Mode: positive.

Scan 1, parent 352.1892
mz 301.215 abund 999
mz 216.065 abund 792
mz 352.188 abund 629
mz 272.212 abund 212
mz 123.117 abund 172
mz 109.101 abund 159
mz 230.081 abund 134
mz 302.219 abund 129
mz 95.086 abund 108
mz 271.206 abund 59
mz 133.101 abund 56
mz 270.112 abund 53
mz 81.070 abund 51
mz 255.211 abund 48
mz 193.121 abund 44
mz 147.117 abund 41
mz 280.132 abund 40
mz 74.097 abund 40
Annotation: Fragments with one fitting formula: 133.101 C10H13+, 123.117 C9H15+, 109.101 C8H13+, 95.086 C7H11+, 81.070 C6H9+. No formula scored well. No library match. It comes off at 9.8 min.

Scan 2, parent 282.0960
mz 265.070 abund 999 C13H13O6+ loss of NH3
mz 239.090 abund 959 C12H15O5+ loss of HNCO
mz 223.023 abund 662 C10H7O6+ loss of C3H9N
mz 95.086 abund 473 C7H11+ loss of C6H5NO6
mz 69.070 abund 452 C5H9+
mz 97.101 abund 373 C7H13+ loss of C6H3NO6
mz 83.086 abund 371 C6H11+ loss of C7H5NO6
mz 179.033 abund 360 C9H7O4+ loss of C4H9NO2
mz 81.070 abund 335 C6H9+
mz 109.101 abund 313 C8H13+ loss of C5H3NO6
mz 245.226 abund 269
mz 147.117 abund 220 C11H15+ loss of C2HNO6
mz 133.101 abund 217 C10H13+ loss of C3H3NO6
mz 119.085 abund 203 C9H11+ loss of C4H5NO6
mz 55.055 abund 198 C4H7+
mz 150.027 abund 197
mz 121.101 abund 184 C9H13+ loss of C4H3NO6
mz 161.132 abund 175
mz 151.028 abund 111
mz 67.055 abund 111 C5H7+
mz 135.116 abund 108 C10H15+ loss of C3HNO6
mz 105.070 abund 107 C8H9+ loss of C5H7NO6
mz 107.085 abund 87 C8H11+ loss of C5H5NO6
mz 93.070 abund 86 C7H9+ loss of C6H7NO6
mz 149.023 abund 83 C8H5O3+ loss of C5H11NO3
mz 137.096 abund 82 C9H13O+ loss of C4H3NO5
mz 266.073 abund 78
mz 57.071 abund 77 C4H9+
mz 265.157 abund 76
mz 149.131 abund 75
mz 79.055 abund 75 C6H7+
mz 97.065 abund 74 C6H9O+ loss of C7H7NO5
mz 263.236 abund 72
mz 193.099 abund 69
mz 123.117 abund 61
mz 240.095 abund 54
Annotation: Ion formula probably C13H16NO6+. This spectrum alone may not be enough to confirm it. It comes off at 10.0 min.

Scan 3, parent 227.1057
mz 227.106 abund 999 precursor
mz 149.060 abund 471 C9H9O2+ loss of C6H6
mz 117.070 abund 347 C9H9+ loss of C6H6O2
mz 114.091 abund 313
mz 119.975 abund 134
mz 101.965 abund 132
mz 95.086 abund 116 C7H11+ loss of C8H4O2
mz 91.055 abund 97 C7H7+ loss of C8H8O2
mz 145.954 abund 96
mz 123.044 abund 94 C7H7O2+ loss of C8H8
mz 143.086 abund 93 C11H11+ loss of C4H4O2
mz 163.939 abund 92
mz 116.952 abund 82
mz 109.102 abund 80
mz 81.070 abund 67 C6H9+ loss of C9H6O2
mz 121.065 abund 67 C8H9O+ loss of C7H6O
mz 141.090 abund 66
mz 67.055 abund 61 C5H7+ loss of C10H8O2
mz 105.070 abund 60 C8H9+ loss of C7H6O2
mz 79.054 abund 60 C6H7+ loss of C9H8O2
mz 97.101 abund 60
mz 83.086 abund 60
Annotation: Likely formula C15H14O2 ([M+H]+, ion C15H15O2+). It comes off at 10.1 min.
Candidates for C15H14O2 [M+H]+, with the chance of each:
  0.52 Pinosylvin methyl ether, COc1cc(O)cc(C=Cc2ccccc2)c1
  0.48 other

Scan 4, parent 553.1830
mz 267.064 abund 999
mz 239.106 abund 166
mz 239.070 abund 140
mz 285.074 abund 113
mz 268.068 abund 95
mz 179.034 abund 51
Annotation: Candidate ion formulas, none certain: C25H33N2O10S+, score 0.24. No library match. It comes off at 10.2 min.

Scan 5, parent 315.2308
mz 187.111 abund 999 C13H15O+ loss of C8H16O
mz 173.132 abund 420 C13H17+ loss of C8H14O2
mz 133.101 abund 419 C10H13+ loss of C11H18O2
mz 109.101 abund 360 C8H13+
mz 131.085 abund 326 C10H11+ loss of C11H20O2
mz 255.210 abund 309 C19H27+ loss of C2H4O2
mz 269.190 abund 201 C19H25O+ loss of C2H6O
mz 123.117 abund 178 C9H15+ loss of C12H16O2
mz 95.086 abund 169 C7H11+
mz 81.070 abund 145 C6H9+
mz 91.055 abund 130 C7H7+
mz 159.116 abund 127 C12H15+ loss of C9H16O2
mz 147.116 abund 123 C11H15+ loss of C10H16O2
mz 227.142 abund 121 C16H19O+ loss of C5H12O
mz 185.132 abund 117 C14H17+ loss of C7H14O2
mz 253.194 abund 116 C19H25+ loss of C2H6O2
mz 199.147 abund 108 C15H19+ loss of C6H12O2
mz 315.231 abund 95 precursor
mz 188.114 abund 91
mz 69.070 abund 87 C5H9+
mz 147.080 abund 81 C10H11O+ loss of C11H20O
mz 67.055 abund 77 C5H7+
mz 135.117 abund 75 C10H15+ loss of C11H16O2
mz 279.231 abund 65
mz 213.164 abund 63 C16H21+ loss of C5H10O2
mz 213.127 abund 60 C15H17O+ loss of C6H14O
mz 83.086 abund 58 C6H11+
mz 97.102 abund 58 C7H13+
mz 117.070 abund 57 C9H9+ loss of C12H22O2
mz 107.086 abund 57 C8H11+
mz 199.112 abund 56 C14H15O+ loss of C7H16O
mz 143.086 abund 48 C11H11+ loss of C10H20O2
mz 211.149 abund 47 C16H19+ loss of C5H12O2
mz 145.101 abund 45 C11H13+ loss of C10H18O2
mz 251.179 abund 45 C19H23+ loss of C2H8O2
mz 149.023 abund 45
Annotation: [M+H]+ of C21H30O2; a weak lead is Methyl dehydroabietate, COC(=O)C1(C)CCCC2(C)c3ccc(C(C)C)cc3CCC12 or something close to it. Likely class: Prenol lipids. It comes off at 10.2 min.
Candidates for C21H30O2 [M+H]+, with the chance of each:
  0.41 Methyl dehydroabietate, COC(=O)C1(C)CCCC2(C)c3ccc(C(C)C)cc3CCC12
  0.03 Cc1cc2c(cc1C(C)C)CCC1C(C)(C(=O)O)CCCC21C
  0.56 other

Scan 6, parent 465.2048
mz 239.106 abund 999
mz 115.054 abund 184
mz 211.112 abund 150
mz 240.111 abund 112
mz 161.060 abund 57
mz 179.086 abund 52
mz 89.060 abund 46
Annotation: Candidate ion formulas, none certain: C31H29O4+, score 0.64; C19H33N2O11+, score 0.20. If right, neutral C31H28O4, [M+H]+. Assuming C31H29O4+: main product ions: 239.106 C16H15O2+, 211.112 C15H15O+, 179.086 C14H11+, 161.060 C10H9O2+, 115.054 C9H7+. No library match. It comes off at 10.3 min.

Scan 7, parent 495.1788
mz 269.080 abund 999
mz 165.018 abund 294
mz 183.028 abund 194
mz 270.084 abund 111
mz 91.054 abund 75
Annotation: Fragments with one fitting formula: 91.054 C7H7+. Candidate ion formulas, none certain: C19H31N2O13+, score 0.20. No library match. It comes off at 10.3 min.

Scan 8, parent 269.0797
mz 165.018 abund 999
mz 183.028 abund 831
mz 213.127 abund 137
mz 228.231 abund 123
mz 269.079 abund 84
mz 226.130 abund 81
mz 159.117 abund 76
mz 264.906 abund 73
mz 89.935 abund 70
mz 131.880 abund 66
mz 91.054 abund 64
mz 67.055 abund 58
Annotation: Ion formula probably C16H13O4+. It comes off at 10.3 min.

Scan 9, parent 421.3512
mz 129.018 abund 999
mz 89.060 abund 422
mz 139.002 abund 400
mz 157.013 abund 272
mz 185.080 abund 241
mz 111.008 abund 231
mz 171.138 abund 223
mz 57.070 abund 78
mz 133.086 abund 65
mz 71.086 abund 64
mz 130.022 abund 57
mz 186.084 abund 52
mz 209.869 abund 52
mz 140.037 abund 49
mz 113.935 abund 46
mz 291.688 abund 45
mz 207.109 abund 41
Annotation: The ion is C23H49O6+. This ion alone may not settle the call. It comes off at 10.4 min.

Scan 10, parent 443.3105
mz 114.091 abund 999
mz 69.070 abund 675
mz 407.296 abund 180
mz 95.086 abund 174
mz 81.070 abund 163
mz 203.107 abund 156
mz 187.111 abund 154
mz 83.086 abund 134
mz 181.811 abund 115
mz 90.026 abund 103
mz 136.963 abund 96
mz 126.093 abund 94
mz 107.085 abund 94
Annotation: Fragments with one fitting formula: 114.091 C6H12NO+, 107.085 C8H11+, 95.086 C7H11+, 83.086 C6H11+, 81.070 C6H9+, 69.070 C5H9+. Candidate ion formulas, none certain: C23H43N2O6+, score 0.43. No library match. It comes off at 10.4 min.

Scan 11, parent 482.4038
mz 130.065 abund 999
mz 89.060 abund 380
mz 133.086 abund 221
mz 57.071 abund 56 C4H9+
mz 71.086 abund 55 C5H11+
mz 283.176 abund 41 C12H27O7+ loss of C13H29N
Annotation: The ion is C25H56NO7+. Likely class: Organooxygen compounds. This scan alone may not settle the call. It comes off at 10.5 min.

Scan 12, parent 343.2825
mz 159.116 abund 999 C12H15+ loss of C8H24O4
mz 173.132 abund 921 C13H17+ loss of C7H22O4
mz 133.101 abund 430 C10H13+
mz 301.215 abund 273
mz 160.119 abund 192
mz 174.135 abund 172
mz 131.085 abund 170 C10H11+
mz 109.101 abund 151 C8H13+
mz 255.211 abund 147 C19H27+ loss of CH12O4
mz 185.133 abund 137 C14H17+ loss of C6H22O4
mz 302.220 abund 119
mz 231.065 abund 96
mz 95.086 abund 89 C7H11+
mz 256.214 abund 80
mz 117.070 abund 55 C9H9+
mz 265.194 abund 52
mz 241.158 abund 50
mz 283.206 abund 43
Annotation: Likely formula C20H38O4 ([M+H]+, ion C20H39O4+). It comes off at 10.6 min.

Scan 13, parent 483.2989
mz 130.065 abund 999 C9H8N+
mz 89.060 abund 264
mz 133.086 abund 100
mz 131.068 abund 47
mz 385.308 abund 42
Annotation: Ion formula probably C32H39N2O2+. It comes off at 10.7 min.
Candidates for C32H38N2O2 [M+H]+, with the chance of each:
  0.24 Prochaetoglobosin-I, CC1=CC(C)CC=CC2C=C(C)C(C)C3C(Cc4c[nH]c5ccccc45)N=C(O)C23C(=O)C=CCC1
  0.07 CC=C(C)C=CC=CCC(C)C=C(C)CCC=CC(=O)C1=CC(Cc2c[nH]c3ccccc23)NC1=O
  0.69 other

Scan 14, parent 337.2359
mz 193.122 abund 999 C12H17O2+ loss of C8H16O2
mz 95.086 abund 193 C7H11+
mz 81.070 abund 191 C6H9+
mz 67.055 abund 161 C5H7+
mz 194.126 abund 139
mz 109.101 abund 119 C8H13+
mz 107.086 abund 115 C8H11+
mz 165.091 abund 112 C10H13O2+ loss of C10H20O2
mz 291.197 abund 104
mz 69.070 abund 54 C5H9+
mz 83.086 abund 50 C6H11+
mz 97.102 abund 49 C7H13+
mz 125.096 abund 45 C8H13O+
mz 79.055 abund 45 C6H7+
mz 263.200 abund 45 C17H27O2+ loss of C3H6O2
mz 93.070 abund 44 C7H9+
mz 71.086 abund 44 C5H11+
mz 149.133 abund 43 C11H17+ loss of C9H16O4
mz 245.189 abund 42 C17H25O+ loss of C3H8O3
Annotation: Tentatively the lipid FA 18:4;O2 ethyl ester (C20H32O4, [M+H]+). It comes off at 10.7 min.

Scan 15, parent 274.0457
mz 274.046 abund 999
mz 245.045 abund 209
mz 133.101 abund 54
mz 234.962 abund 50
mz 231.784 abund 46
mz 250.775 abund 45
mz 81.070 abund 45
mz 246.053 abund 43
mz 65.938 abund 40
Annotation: Tentatively 3-(2-Furoyl)quinoline-2-carboxaldehyde, O=Cc1nc2ccccc2cc1C(=O)c1ccco1 (C15H9NO3, [M+Na]+). It comes off at 10.7 min.

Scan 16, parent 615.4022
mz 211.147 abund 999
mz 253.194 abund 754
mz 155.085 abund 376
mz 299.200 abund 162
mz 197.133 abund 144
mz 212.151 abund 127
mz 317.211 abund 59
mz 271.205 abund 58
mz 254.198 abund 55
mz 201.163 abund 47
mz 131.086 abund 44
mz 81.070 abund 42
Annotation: Candidate ion formulas, none certain: C40H55O5+, score 0.59; C32H59N2O7S+, score 0.24. If right, neutral C40H54O5, [M+H]+. Assuming C40H55O5+: assigned ions: 317.211 C20H29O3+, 299.200 C20H27O2+, 271.205 C19H27O+, 253.194 C19H25+, 211.147 C16H19+, 201.163 C15H21+, 197.133 C15H17+, 155.085 C12H11+, 131.086 C10H11+, 81.070 C6H9+. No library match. It comes off at 10.9 min.

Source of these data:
The study covers: Bacteria, Fungi
Acquired on: Q Exactive Plus
Study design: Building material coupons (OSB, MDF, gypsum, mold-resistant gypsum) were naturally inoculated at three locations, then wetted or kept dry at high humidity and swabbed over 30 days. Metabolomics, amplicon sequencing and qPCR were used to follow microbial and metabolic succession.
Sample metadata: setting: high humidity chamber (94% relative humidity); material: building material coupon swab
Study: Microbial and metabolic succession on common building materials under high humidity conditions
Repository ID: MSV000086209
